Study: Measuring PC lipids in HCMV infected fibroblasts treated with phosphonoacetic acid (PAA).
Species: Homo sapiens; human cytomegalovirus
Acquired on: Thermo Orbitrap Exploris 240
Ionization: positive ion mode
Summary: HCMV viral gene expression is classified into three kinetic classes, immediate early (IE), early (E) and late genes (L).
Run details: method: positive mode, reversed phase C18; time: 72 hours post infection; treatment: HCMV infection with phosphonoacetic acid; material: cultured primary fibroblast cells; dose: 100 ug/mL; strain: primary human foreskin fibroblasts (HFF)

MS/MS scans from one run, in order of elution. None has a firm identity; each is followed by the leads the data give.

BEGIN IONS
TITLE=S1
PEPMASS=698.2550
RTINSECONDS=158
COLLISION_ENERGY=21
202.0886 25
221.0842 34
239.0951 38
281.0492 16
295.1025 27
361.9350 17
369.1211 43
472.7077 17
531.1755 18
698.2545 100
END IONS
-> Likely siloxane background ion. A better scan would help confirm this.

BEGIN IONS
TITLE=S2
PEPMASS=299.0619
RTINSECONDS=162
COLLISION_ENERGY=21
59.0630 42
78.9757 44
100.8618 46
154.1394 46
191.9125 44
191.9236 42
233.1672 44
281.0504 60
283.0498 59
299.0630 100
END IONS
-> Ion formula probably C20H12OP+. Possibly formed in the source. Some main peaks are unassigned, so the spectrum may be mixed.

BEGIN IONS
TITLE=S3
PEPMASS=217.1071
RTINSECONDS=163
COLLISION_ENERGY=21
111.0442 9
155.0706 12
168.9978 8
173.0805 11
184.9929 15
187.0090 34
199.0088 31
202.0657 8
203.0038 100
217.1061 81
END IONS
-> Ion formula probably C10H17O5+. This spectrum alone may not be enough to confirm it. The spectrum may be mixed.

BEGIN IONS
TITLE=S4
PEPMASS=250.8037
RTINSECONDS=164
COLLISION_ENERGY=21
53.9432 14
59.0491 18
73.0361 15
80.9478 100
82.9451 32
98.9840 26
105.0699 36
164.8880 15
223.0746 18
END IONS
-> Likely inorganic or metal-containing ion. The spectrum may be mixed.

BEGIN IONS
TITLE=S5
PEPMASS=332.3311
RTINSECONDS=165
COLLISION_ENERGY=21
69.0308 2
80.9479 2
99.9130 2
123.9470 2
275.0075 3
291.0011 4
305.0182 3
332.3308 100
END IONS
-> The ion is C23H42N+. A better scan would help confirm this.

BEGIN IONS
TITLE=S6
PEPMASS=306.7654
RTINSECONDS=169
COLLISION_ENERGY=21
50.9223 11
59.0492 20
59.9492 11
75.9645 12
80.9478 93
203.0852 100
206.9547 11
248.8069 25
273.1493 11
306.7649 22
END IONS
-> Likely inorganic or metal-containing ion. The spectrum may be mixed.

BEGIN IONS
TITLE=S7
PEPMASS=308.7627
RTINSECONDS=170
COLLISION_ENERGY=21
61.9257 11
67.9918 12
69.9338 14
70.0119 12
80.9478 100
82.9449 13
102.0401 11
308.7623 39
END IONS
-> Likely inorganic or metal-containing ion.

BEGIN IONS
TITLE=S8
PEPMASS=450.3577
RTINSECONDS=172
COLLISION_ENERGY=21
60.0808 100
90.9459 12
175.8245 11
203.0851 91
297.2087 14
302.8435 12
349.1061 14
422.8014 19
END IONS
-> Ion formula probably C27H48NO4+. A better scan would help confirm this.

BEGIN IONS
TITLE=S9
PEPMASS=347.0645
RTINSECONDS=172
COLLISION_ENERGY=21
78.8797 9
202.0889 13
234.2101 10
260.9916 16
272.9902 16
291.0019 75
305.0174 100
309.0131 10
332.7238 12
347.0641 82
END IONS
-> Neutral losses: C3H6 to 305.0174, C4H8 to 291.0019. Candidate ion formulas, none certain: C18H20BrO2+ 0.20.

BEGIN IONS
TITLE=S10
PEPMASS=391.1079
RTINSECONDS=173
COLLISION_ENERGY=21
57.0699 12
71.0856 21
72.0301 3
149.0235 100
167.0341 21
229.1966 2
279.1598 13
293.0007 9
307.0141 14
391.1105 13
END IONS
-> No annotation. The spectrum may be mixed.

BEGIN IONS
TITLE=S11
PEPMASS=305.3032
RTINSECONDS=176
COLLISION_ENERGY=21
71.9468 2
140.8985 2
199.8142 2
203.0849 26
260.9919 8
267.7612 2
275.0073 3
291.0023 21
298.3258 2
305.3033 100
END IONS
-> The ion is C21H38N+. The selected precursor is its M+1 isotope peak.

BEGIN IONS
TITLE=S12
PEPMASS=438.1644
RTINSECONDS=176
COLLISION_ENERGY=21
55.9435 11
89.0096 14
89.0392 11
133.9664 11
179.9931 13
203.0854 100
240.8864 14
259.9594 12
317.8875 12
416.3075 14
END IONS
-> Candidate ion formulas, none certain: C17H33N3O4PS2+ 0.49.

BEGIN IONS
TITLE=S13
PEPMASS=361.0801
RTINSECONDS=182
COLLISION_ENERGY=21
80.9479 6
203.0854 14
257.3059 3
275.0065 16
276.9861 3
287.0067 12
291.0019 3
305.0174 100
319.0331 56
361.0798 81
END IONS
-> Likely metal adduct ion.

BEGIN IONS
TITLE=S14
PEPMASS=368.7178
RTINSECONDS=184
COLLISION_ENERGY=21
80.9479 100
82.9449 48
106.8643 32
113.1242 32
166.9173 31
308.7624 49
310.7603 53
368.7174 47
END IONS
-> Likely inorganic or metal-containing ion. The spectrum may be mixed.

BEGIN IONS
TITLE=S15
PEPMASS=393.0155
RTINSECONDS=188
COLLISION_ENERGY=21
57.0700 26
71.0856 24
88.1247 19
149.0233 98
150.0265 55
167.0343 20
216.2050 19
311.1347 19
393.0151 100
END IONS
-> Unknown.

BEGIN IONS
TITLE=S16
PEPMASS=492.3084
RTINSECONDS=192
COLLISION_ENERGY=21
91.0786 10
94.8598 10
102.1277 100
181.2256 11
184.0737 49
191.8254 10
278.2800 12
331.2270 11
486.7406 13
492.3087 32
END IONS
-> Candidate ion formulas, none certain: C24H47NO7P+ 0.55. If right, neutral C24H46NO7P, [M+H]+. Under C24H47NO7P+: assigned ions: 331.2270 C21H31O3+, 184.0737 C5H15NO4P+, 102.1277 C6H16N+. The spectrum may be mixed.

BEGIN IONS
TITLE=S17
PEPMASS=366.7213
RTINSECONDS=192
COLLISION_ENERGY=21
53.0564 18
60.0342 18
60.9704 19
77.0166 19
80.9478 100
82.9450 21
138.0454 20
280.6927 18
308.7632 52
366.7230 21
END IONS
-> Likely inorganic or metal-containing ion. The spectrum may be mixed.

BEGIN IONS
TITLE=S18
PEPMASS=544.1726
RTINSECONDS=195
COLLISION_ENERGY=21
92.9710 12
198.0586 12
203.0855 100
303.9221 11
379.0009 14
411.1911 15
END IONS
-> Candidate ion formulas, none certain: C24H31N3NaO8S+ 0.29.

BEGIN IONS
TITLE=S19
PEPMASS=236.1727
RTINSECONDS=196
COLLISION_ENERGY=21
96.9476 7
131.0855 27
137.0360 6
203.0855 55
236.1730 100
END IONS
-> Ion formula probably C15H23O2+. The selected precursor is its M+1 isotope peak.

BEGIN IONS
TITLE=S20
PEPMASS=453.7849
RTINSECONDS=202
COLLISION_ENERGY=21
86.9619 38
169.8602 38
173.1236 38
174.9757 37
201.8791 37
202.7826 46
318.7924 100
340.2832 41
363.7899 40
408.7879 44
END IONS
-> Likely inorganic or metal-containing ion.

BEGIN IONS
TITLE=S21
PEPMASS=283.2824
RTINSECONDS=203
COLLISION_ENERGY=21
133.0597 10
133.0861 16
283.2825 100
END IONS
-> Ion formula probably C18H36NO+. The selected precursor is its M+1 isotope peak.

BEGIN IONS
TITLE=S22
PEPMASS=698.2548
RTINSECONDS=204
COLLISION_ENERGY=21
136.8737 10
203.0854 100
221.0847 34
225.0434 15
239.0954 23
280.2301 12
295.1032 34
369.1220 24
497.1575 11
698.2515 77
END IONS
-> Likely siloxane background ion. A better scan would help confirm this.

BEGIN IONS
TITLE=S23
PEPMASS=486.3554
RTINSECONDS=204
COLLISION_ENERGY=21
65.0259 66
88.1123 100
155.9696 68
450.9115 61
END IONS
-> Ion formula probably C28H49NNaO4+. This ion alone may not settle the call.
Fragment ions: 65.0259: C4H3N+• | 88.1123: C5H14N+

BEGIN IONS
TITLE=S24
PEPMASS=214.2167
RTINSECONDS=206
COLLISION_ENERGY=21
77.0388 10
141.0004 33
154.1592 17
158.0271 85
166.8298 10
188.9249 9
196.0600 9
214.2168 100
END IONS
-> Ion formula probably C13H28NO+. The spectrum may be mixed.

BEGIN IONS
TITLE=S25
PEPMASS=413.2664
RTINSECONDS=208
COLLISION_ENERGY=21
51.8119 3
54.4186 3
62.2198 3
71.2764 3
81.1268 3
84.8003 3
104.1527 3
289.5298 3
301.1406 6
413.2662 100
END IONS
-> Ion formula probably C24H38NaO4+. A better scan would help confirm this.

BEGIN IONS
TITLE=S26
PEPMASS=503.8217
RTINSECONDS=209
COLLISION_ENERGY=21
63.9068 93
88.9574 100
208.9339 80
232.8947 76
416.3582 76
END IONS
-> Likely inorganic or metal-containing ion.

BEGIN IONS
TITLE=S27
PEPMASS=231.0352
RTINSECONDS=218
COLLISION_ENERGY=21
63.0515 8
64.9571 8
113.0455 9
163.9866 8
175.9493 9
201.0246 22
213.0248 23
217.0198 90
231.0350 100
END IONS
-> Likely metal adduct ion.

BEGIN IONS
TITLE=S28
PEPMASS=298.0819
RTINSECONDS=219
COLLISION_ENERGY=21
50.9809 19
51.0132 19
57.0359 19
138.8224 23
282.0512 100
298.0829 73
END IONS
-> Candidate ion formulas, none certain: C15H12N3O4+ 0.11.

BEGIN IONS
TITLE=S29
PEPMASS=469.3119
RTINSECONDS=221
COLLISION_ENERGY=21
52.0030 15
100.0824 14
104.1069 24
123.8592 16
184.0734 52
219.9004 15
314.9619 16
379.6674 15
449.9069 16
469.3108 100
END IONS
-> The ion is C22H47NO7P+. The selected precursor is its M+1 isotope peak. The spectrum may be mixed.

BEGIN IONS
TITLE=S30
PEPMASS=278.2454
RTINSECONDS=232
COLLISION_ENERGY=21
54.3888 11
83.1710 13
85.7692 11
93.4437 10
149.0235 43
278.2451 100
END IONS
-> The ion is C16H33NNaO+. This ion alone may not settle the call.

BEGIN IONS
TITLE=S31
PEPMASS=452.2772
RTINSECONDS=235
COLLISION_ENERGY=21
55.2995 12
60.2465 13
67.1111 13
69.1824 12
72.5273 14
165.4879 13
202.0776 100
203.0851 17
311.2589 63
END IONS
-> C21H43NO7P+; most likely C21H42NO7P as [M+H]+. No structure assigned.
Fragment ions: 203.0851: C16H11+ | 311.2589: C19H35O3+ (C2H8NO4P lost)

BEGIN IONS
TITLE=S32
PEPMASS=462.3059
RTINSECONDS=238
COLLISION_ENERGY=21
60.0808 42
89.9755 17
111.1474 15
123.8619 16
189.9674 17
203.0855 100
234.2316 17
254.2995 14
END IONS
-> Candidate ion formulas, none certain: C23H44NO8+ 0.12.

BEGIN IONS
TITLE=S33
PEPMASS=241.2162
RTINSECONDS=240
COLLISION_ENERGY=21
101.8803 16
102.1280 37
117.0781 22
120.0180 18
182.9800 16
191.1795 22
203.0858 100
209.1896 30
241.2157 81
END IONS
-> Ion formula probably C15H29O2+. A better scan would help confirm this.

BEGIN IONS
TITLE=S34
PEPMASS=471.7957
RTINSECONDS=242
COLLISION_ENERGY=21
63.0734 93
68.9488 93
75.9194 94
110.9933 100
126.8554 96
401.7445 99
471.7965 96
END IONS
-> Likely inorganic or metal-containing ion.
